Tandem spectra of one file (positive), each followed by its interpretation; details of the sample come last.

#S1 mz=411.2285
high, over 50% at m/z 180.1019 [C10H14NO2+].
mid, 10 to 50% at m/z 107.0491 [C7H7O+], 138.0914 [C8H12NO+], 274.1435 [C16H20NO3+].
low, up to 10% at m/z 108.0807 [C7H10N+], 120.0807 [C8H10N+], 162.0913, 168.1019 [C9H14NO2+], 305.1857 [C17H25N2O3+], 411.2266 [C24H31N2O4+ precursor].
Result: Ion C24H31N2O4+, likely [M+H]+ of C24H30N2O4; structure open. Retention 4.4 min.

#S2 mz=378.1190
high, over 50% at m/z 86.0964.
mid, 10 to 50% at m/z 70.0652, 72.0808, 120.0808, 163.0390 [C9H7O3+], 181.0494 [C9H9O4+], 185.1649, 213.1597.
low, up to 10% at m/z 55.0545 [C4H7+], 69.0699 [C5H9+], 71.0685, 135.0442 [C8H7O2+], 147.0437 [C9H7O2+], 166.0858 [C9H12NO2+], 189.0549 [C11H9O3+], 219.1499, 233.1646, 343.0807 [C18H15O7+].
Result: Ion formula probably C18H20NO8+. A better scan would help confirm this. Retention 4.4 min.

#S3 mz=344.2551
high, over 50% at m/z 72.0807 [C4H10N+], 86.0964 [C5H12N+], 185.1648 [C10H21N2O+].
mid, 10 to 50% at m/z 213.1596 [C11H21N2O2+].
low, up to 10% at m/z 55.0544 [C4H7+], 69.0699, 132.1021, 231.1701, 245.1849.
Result: Tentatively Val-Leu-Ile, CCC(C)C(NC(=O)C(CC(C)C)NC(=O)C(N)C(C)C)C(=O)O or a related isomer (C17H33N3O4, [M+H]+). Likely class: Polypeptides. Retention 4.4 min.
Possible structures for C17H33N3O4 [M+H]+ (probability): Val-Ile-Ile, CCC(C)C(NC(=O)C(NC(=O)C(N)C(C)C)C(C)CC)C(=O)O, p=6%; Val-Ile-Leu, CCC(C)C(NC(=O)C(N)C(C)C)C(=O)NC(CC(C)C)C(=O)O, p=4%; Val-Leu-Ile, CCC(C)C(NC(=O)C(CC(C)C)NC(=O)C(N)C(C)C)C(=O)O, p=3%; other, p=87%

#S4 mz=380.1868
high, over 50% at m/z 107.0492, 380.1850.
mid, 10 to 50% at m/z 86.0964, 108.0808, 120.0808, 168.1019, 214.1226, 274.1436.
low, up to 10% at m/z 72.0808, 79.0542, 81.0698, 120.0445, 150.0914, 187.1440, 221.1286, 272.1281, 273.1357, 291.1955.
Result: Fragments with one fitting formula: 120.0808 C8H10N+, 108.0808 C7H10N+, 107.0492 C7H7O+, 86.0964 C5H12N+, 79.0542 C6H7+, 72.0808 C4H10N+. Formula: undetermined. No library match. Retention 4.4 min.

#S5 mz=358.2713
high, over 50% at m/z 86.0964 [C5H12N+].
mid, 10 to 50% at m/z 199.1805 [C11H23N2O+], 227.1752 [C12H23N2O2+].
low, up to 10% at m/z 69.0699 [C5H9+], 116.0705, 137.0598, 245.1859.
Result: Ion C18H36N3O4+, likely [M+H]+ of C18H35N3O4; structure open. Retention 4.4 min.
Possible structures for C18H35N3O4 [M+H]+ (probability): Leu-leu-leu, CC(C)CC(N)C(=O)NC(CC(C)C)C(=O)NC(CC(C)C)C(=O)O, p=15%; Ile-Ile-Ile, CCC(C)C(N)C(=O)NC(C(=O)NC(C(=O)O)C(C)CC)C(C)CC, p=4%; other, p=81%

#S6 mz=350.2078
high, over 50% at m/z 86.0964 [C5H12N+], 120.0808 [C8H10N+].
mid, 10 to 50% at m/z 157.1335 [C8H17N2O+], 166.0861 [C9H12NO2+], 185.1284 [C9H17N2O2+], 191.1178 [C11H15N2O+], 219.1129 [C12H15N2O2+].
low, up to 10% at m/z 67.0542, 69.0698, 70.0651 [C4H8N+], 91.0542, 93.0699, 107.0492 [C7H7O+], 123.0441, 132.1019, 133.0648, 181.0859, 279.1698 [C15H23N2O3+].
Result: Tentatively Ala-Phe-Ile, CCC(C)C(NC(=O)C(Cc1ccccc1)NC(=O)C(C)N)C(=O)O or a related isomer (C18H27N3O4, [M+H]+). Retention 4.4 min.
Possible structures for C18H27N3O4 [M+H]+ (probability): Ala-Phe-Leu, CC(C)CC(NC(=O)C(Cc1ccccc1)NC(=O)C(C)N)C(=O)O, p=16%; Ala-Phe-Ile, CCC(C)C(NC(=O)C(Cc1ccccc1)NC(=O)C(C)N)C(=O)O, p=12%; other, p=72%

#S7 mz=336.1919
high, over 50% at m/z 86.0964 [C5H12N+], 120.0808 [C8H10N+], 143.1179 [C7H15N2O+].
mid, 10 to 50% at m/z 166.0863 [C9H12NO2+], 171.1128 [C8H15N2O2+], 177.1023 [C10H13N2O+].
low, up to 10% at m/z 69.0701, 75.0552, 79.0542, 97.0646, 107.0491 [C7H7O+], 124.0396 [C6H6NO2+], 136.0623, 204.1248, 205.0972, 213.0905, 230.0812, 247.1328.
Result: Tentatively Gly-Leu-Phe, CC(C)CC(NC(=O)CN)C(=O)NC(Cc1ccccc1)C(=O)O or a related isomer (C17H25N3O4, [M+H]+). Retention 4.4 min.
Possible structures for C17H25N3O4 [M+H]+ (probability): Gly-Ile-Phe, CCC(C)C(NC(=O)CN)C(=O)NC(Cc1ccccc1)C(=O)O, p=22%; Gly-Leu-Phe, CC(C)CC(NC(=O)CN)C(=O)NC(Cc1ccccc1)C(=O)O, p=19%; other, p=59%

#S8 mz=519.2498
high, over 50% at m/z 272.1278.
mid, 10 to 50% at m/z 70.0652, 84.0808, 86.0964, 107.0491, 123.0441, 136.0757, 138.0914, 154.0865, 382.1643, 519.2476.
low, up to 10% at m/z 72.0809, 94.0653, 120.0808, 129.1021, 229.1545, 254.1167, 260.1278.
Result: Fragments with one fitting formula: 154.0865 C8H12NO2+, 138.0914 C8H12NO+, 136.0757 C8H10NO+, 129.1021 C6H13N2O+, 123.0441 C7H7O2+, 120.0808 C8H10N+, 107.0491 C7H7O+, 94.0653 C6H8N+, 86.0964 C5H12N+, 84.0808 C5H10N+, 72.0809 C4H10N+, 70.0652 C4H8N+. Formula candidates: C30H35N2O6+ 0.17. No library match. Retention 4.4 min.

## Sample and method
Organism: Mus musculus
Mass spectrometer: Q Exactive
Dataset: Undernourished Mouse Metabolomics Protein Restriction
